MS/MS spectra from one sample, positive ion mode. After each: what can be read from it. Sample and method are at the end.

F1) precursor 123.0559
123.0566:999[C6H7N2O+ (precursor)]  80.0498:549[C5H6N+]  78.0344:167[C5H4N+]  96.0435:145[C5H6NO+]  95.0628:31  108.0581:29  105.0474:29  91.0536:27  97.0060:26
[M+H]+ of C6H6N2O, probably Nicotinamide, NC(=O)c1cccnc1. This scan alone may not settle the call. Eluted at 1.2 min.
Structure candidates for C6H6N2O [M+H]+, most likely first: Nicotinamide, NC(=O)c1cccnc1 0.74 | something else 0.26

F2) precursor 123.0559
123.0558:999[C6H7N2O+ (precursor)]  80.0487:434[C5H6N+]  78.0335:177[C5H4N+]  96.0457:139[C5H6NO+]  95.0893:67  79.0531:39
[M+H]+ of C6H6N2O, probably Nicotinamide, NC(=O)c1cccnc1. Class: Pyridines and derivatives. This scan alone may not settle the call. Eluted at 1.2 min.
Structure candidates for C6H6N2O [M+H]+, most likely first: Nicotinamide, NC(=O)c1cccnc1 0.81 | something else 0.19

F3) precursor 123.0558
123.0554:999[C6H7N2O+ (precursor)]  80.0489:625[C5H6N+]  96.0456:156[C5H6NO+]  106.0297:96[C6H4NO+]  78.0343:91[C5H4N+]  97.0480:32  105.0449:30[C6H5N2+]  83.0598:24
[M+H]+ of C6H6N2O, probably Nicotinamide, NC(=O)c1cccnc1. Eluted at 1.3 min.
Structure candidates for C6H6N2O [M+H]+, most likely first: Nicotinamide, NC(=O)c1cccnc1 0.90 | something else 0.10

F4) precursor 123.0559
80.0493:999[C5H6N+]  123.0553:805[C6H7N2O+ (precursor)]  96.0436:167[C5H6NO+]  81.0501:55  78.0321:46  109.9621:25  99.0067:17
[M+H]+ of C6H6N2O, probably Nicotinamide, NC(=O)c1cccnc1. This scan alone may not settle the call. Eluted at 1.2 min.
Structure candidates for C6H6N2O [M+H]+, most likely first: Nicotinamide, NC(=O)c1cccnc1 0.72 | something else 0.28

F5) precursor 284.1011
152.0582:999  153.0411:401[C5H5N4O2+]  135.0341:153  110.0372:146  206.9380:129  190.9639:110  188.9238:101  164.9230:95  92.0588:88  98.9825:75  149.9618:71  170.9145:71  175.9188:69  132.0984:63  94.0412:62[C4H4N3+]  226.2089:62  156.1359:58  97.0353:49  171.9224:49  91.0565:47  128.0440:47[C4H6N3O2+]  153.9509:45  136.0752:43[C8H10NO+]  205.9287:43  96.0870:34  153.9720:26
Likely formula C10H13N5O5 ([M+H]+, ion C10H14N5O5+). This scan alone may not settle the call. Eluted at 0.6 min.
Structure candidates for C10H13N5O5 [M+H]+, most likely first: Guanosine, Nc1nc2c(ncn2C2OC(CO)C(O)C2O)c(=O)[nH]1 0.21 | 7-beta-Ribofuranosylguanine, Nc1nc2ncn(C3OC(CO)C(O)C3O)c2c(=O)[nH]1 0.09 | Crotonoside, Nc1nc(O)nc2c1ncn2C1OC(CO)C(O)C1O 0.03 | something else 0.67

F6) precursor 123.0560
80.0499:999[C5H6N+]  123.0553:861[C6H7N2O+ (precursor)]  96.0450:220[C5H6NO+]  78.0331:92[C5H4N+]  81.0513:43  108.0642:31  99.0045:27  106.0035:22
[M+H]+ of C6H6N2O, probably Nicotinamide, NC(=O)c1cccnc1. This scan alone may not settle the call. Eluted at 1.1 min.
Structure candidates for C6H6N2O [M+H]+, most likely first: Nicotinamide, NC(=O)c1cccnc1 0.74 | something else 0.26

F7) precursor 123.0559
123.0552:999[C6H7N2O+ (precursor)]  80.0496:892[C5H6N+]  78.0335:141[C5H4N+]  96.0456:138[C5H6NO+]  81.0511:50  106.0261:43  103.9947:30  95.0612:27  120.9801:27  105.0612:24  105.0478:23
[M+H]+ of C6H6N2O, probably Nicotinamide, NC(=O)c1cccnc1. Class: Pyridines and derivatives. Eluted at 1.1 min.
Structure candidates for C6H6N2O [M+H]+, most likely first: Nicotinamide, NC(=O)c1cccnc1 0.90 | something else 0.10

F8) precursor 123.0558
123.0556:999[C6H7N2O+ (precursor)]  80.0494:952[C5H6N+]  96.0451:151[C5H6NO+]  78.0342:107[C5H4N+]  79.0363:64  116.9450:54
[M+H]+ of C6H6N2O, probably Nicotinamide, NC(=O)c1cccnc1. This scan alone may not settle the call. Eluted at 1.3 min.
Structure candidates for C6H6N2O [M+H]+, most likely first: Nicotinamide, NC(=O)c1cccnc1 0.79 | something else 0.21

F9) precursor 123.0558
80.0498:999[C5H6N+]  123.0547:902[C6H7N2O+ (precursor)]  96.0440:218[C5H6NO+]  78.0343:202[C5H4N+]  106.0306:106[C6H4NO+]  95.0559:40  96.0255:37  81.0475:24
[M+H]+ of C6H6N2O, probably Nicotinamide, NC(=O)c1cccnc1. Eluted at 1.1 min.
Structure candidates for C6H6N2O [M+H]+, most likely first: Nicotinamide, NC(=O)c1cccnc1 0.89 | something else 0.11

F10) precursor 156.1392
156.1383:999[C9H18NO+ (precursor)]  83.0499:729[C5H7O+]  84.0807:152[C5H10N+]  140.1467:152  110.0726:129  141.1478:118  109.0724:94  111.0547:92  146.0308:89  110.0954:87[C7H12N+]  81.0361:71  138.9301:60
Likely formula C9H17NO ([M+H]+, ion C9H18NO+). Eluted at 0.8 min.
Structure candidates for C9H17NO [M+H]+, most likely first: Triacetonamine, CC1(C)CC(=O)CC(C)(C)N1 0.29 | something else 0.71

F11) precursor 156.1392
156.1396:999[C9H18NO+ (precursor)]  83.0486:817[C5H7O+]  140.1411:191  84.0828:165[C5H10N+]  150.9474:117  109.0625:99  74.9327:92  119.0364:88  110.0699:86  111.0557:84  132.9557:75  138.9996:73  125.0009:68  97.0209:59  136.9395:42
Likely formula C9H17NO ([M+H]+, ion C9H18NO+). This scan alone may not settle the call. Eluted at 0.7 min.
Structure candidates for C9H17NO [M+H]+, most likely first: 3-methyl-N-(2-methylpropyl)but-2-enamide, CC(C)=CC(=O)NCC(C)C 0.35 | N-(2-methylpropyl)-2-methylbutenamide, CC=C(C)C(=O)NCC(C)C 0.03 | something else 0.62

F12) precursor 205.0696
85.0288:999[C4H5O2+]  205.0721:113  84.0829:58  123.0153:49  180.9907:45  127.0364:39  81.0710:33  145.0517:33
Likely Mannitol, OCC(O)C(O)C(O)C(O)CO or a close isomer (C6H14O6, [M+Na]+). Eluted at 0.5 min.
Structure candidates for C6H14O6 [M+Na]+, most likely first: Mannitol, OCC(O)C(O)C(O)C(O)CO 0.84 | something else 0.16

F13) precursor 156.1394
156.1394:999[C9H18NO+ (precursor)]  83.0501:819[C5H7O+]  136.9301:93  118.9300:73  86.9921:70  91.0520:70  108.0691:50
Ion formula probably C9H18NO+. Eluted at 0.6 min.

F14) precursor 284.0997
152.0589:999  153.0421:346[C5H5N4O2+]  135.0310:261  110.0380:159  188.9224:151  172.9550:87  186.9350:85  205.9356:63  172.9338:58  75.0436:56[C3H7O2+]  135.0566:56[C7H7N2O+]  190.9633:54  156.1385:53  205.8887:53  96.0867:49  171.0805:49  84.0444:47[C4H6NO+]  118.9413:47  171.9194:47  91.0527:42[C7H7+]  215.9156:42  268.1102:42  164.9311:41  266.8079:41  170.9774:34
Ion formula probably C10H14N5O5+. This scan alone may not settle the call. Eluted at 0.6 min.
Structure candidates for C10H13N5O5 [M+H]+, most likely first: Guanosine, Nc1nc2c(ncn2C2OC(CO)C(O)C2O)c(=O)[nH]1 0.19 | 7-beta-Ribofuranosylguanine, Nc1nc2ncn(C3OC(CO)C(O)C3O)c2c(=O)[nH]1 0.08 | something else 0.73

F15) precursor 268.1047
136.0625:999[C5H6N5+ protonated adenine]  137.0468:456[C5H5N4O+]  119.0353:108  94.0396:55[C4H4N3+]  110.0339:44[C4H4N3O+]  268.1040:36[C10H14N5O4+ (precursor)]  85.0300:31  120.0412:16  98.9765:16  135.0188:13  105.0682:13  128.0435:12  97.0717:12  139.0415:12  150.9861:12  138.0645:11
[M+H]+ of C10H13N5O4, probably Adenosine, Nc1ncnc2c1ncn2C1OC(CO)C(O)C1O. Class: Purine nucleosides. Eluted at 0.7 min.
Structure candidates for C10H13N5O4 [M+H]+, most likely first: Adenosine, Nc1ncnc2c1ncn2C1OC(CO)C(O)C1O 0.83 | something else 0.17

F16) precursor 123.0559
123.0555:999[C6H7N2O+ (precursor)]  80.0497:842[C5H6N+]  96.0446:440[C5H6NO+]  78.0334:203[C5H4N+]  81.0707:44  99.0071:42  79.0409:34  108.0604:29  80.1145:17
[M+H]+ of C6H6N2O, probably Nicotinamide, NC(=O)c1cccnc1. Class: Pyridines and derivatives. This scan alone may not settle the call. Eluted at 1.3 min.
Structure candidates for C6H6N2O [M+H]+, most likely first: Nicotinamide, NC(=O)c1cccnc1 0.76 | something else 0.24

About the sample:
Sample origin: Mus musculus
Mass spectrometer: maXis
Title: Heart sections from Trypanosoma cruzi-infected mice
